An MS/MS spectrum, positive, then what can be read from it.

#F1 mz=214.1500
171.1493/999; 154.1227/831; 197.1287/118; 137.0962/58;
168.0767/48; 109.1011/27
No annotation. Elutes at 143 s.

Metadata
Mass spectrometer: LTQ Velos ETD
Method: LC-MS/MS lipidomics, positive mode
Run type: pooled QC
Data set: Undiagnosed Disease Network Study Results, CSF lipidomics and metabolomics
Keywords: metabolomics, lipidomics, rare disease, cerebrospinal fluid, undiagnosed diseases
